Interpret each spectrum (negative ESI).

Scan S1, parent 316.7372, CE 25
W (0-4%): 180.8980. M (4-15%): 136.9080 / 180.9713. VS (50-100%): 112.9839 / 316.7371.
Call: Likely inorganic or metal-containing ion. Confidence 0.80. The spectrum may be mixed. Elutes at 17.5 min.

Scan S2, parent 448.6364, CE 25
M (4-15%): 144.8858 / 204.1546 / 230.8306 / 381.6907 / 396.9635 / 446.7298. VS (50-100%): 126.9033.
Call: Likely inorganic or metal-containing ion. Confidence 0.65. Elutes at 17.4 min.

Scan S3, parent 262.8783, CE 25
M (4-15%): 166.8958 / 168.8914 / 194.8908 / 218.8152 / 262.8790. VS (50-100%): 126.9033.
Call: Likely inorganic or metal-containing ion. Confidence 0.80. The spectrum may be mixed. Elutes at 17.5 min.

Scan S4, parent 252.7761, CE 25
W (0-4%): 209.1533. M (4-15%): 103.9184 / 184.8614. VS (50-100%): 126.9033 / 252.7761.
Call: Likely inorganic or metal-containing ion. Confidence 0.80. Elutes at 17.4 min.

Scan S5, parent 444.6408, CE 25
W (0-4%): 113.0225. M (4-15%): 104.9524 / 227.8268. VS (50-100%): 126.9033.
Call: Likely inorganic or metal-containing ion. This scan alone may not settle the call. Confidence 0.78. Elutes at 17.4 min.

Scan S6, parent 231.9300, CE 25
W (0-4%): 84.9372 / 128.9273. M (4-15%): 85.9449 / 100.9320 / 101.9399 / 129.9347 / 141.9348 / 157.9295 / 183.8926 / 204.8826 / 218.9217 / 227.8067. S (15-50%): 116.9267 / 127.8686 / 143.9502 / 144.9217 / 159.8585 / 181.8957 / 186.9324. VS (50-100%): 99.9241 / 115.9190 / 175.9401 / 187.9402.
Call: Likely inorganic or metal-containing ion. Confidence 0.80. Elutes at 17.4 min.

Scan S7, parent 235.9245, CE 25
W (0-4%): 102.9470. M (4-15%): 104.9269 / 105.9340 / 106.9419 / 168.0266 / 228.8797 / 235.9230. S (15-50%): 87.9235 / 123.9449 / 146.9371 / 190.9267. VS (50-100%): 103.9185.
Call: Likely inorganic or metal-containing ion. Confidence 0.80. Elutes at 17.5 min.

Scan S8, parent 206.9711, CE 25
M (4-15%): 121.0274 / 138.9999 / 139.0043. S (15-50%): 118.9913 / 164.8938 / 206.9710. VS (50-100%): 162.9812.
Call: Likely inorganic or metal-containing ion. Confidence 0.80. Elutes at 17.4 min.

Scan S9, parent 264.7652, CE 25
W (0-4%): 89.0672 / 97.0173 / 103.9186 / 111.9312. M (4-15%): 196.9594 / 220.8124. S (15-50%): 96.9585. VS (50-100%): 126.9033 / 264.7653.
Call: Likely inorganic or metal-containing ion. Confidence 0.80. The spectrum may be mixed. Elutes at 17.4 min.

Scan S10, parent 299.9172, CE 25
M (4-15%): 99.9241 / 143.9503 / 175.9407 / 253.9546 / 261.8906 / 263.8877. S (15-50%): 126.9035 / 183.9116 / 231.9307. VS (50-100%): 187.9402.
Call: Likely inorganic or metal-containing ion. Confidence 0.80. Elutes at 17.4 min.

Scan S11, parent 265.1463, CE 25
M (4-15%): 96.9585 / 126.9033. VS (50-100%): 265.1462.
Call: Ion formula probably C12H25O4S-. Elutes at 17.5 min.

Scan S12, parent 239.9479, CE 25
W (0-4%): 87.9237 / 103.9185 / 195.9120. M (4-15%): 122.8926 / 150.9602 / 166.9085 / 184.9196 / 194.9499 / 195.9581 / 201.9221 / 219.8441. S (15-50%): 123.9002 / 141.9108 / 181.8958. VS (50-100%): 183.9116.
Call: Likely inorganic or metal-containing ion. Confidence 0.80. Elutes at 17.5 min.

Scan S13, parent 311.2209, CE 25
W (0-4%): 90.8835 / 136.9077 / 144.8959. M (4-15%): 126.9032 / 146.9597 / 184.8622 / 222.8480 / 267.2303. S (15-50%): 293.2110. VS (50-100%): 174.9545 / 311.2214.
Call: Ion formula probably C18H31O4-. Elutes at 17.5 min.

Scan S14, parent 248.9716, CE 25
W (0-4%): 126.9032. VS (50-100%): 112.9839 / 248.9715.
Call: Likely inorganic or metal-containing ion. Confidence 0.80. Elutes at 17.4 min.

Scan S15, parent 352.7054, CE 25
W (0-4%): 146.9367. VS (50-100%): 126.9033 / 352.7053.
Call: Likely inorganic or metal-containing ion. This scan alone may not settle the call. Confidence 0.78. Elutes at 17.5 min.

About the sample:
Species: Mus musculus
Instrument: Thermo Q Exactive Plus Orbitrap
Study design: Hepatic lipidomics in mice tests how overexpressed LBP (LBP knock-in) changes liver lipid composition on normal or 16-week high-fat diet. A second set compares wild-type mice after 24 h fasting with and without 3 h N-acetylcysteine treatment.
Method: negative mode, reversed phase C18
Treatment: normal diet
Genotype: LBP overexpression knock-in (LBP KI/KI)
Time: 16 weeks
Material: liver
Data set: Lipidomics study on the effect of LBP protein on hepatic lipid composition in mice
